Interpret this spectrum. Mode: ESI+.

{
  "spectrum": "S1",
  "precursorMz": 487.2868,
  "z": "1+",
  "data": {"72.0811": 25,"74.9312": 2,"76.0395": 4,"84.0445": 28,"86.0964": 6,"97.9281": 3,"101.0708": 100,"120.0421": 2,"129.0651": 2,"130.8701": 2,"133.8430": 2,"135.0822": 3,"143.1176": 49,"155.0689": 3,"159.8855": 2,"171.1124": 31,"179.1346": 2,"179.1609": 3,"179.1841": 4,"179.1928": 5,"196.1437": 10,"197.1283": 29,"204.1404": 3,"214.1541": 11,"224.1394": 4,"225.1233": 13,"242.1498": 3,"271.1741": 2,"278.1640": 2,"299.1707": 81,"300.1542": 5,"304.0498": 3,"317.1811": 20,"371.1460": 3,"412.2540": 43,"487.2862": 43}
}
Precursor loses C2H5NO2 to 412.2540. Fragments with one fitting formula: 171.1124 C8H15N2O2+, 143.1176 C7H15N2O+, 101.0708 C4H9N2O+, 86.0964 C5H12N+, 84.0445 C4H6NO+, 72.0811 C4H10N+. Possible markers: 84.0445 (glutamate or glutamine fragment). RT 6.8 min.

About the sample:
Study design: Untargeted comparative metabolomics of C. elegans wild type and hacl-1 alpha-oxidation mutants, including citronellic acid supplementation and cyclopropane-lipid-deficient bacterial diet. These runs are pooled samples used for MS/MS acquisition.
Method: positive ionization, MS/MS, C18 HPLC-HRMS
Run type: pooled QC
Data set: Comparative metabolomics with Metaboseek reveals functions of peroxisomal alpha-oxidation in C. elegans
MassIVE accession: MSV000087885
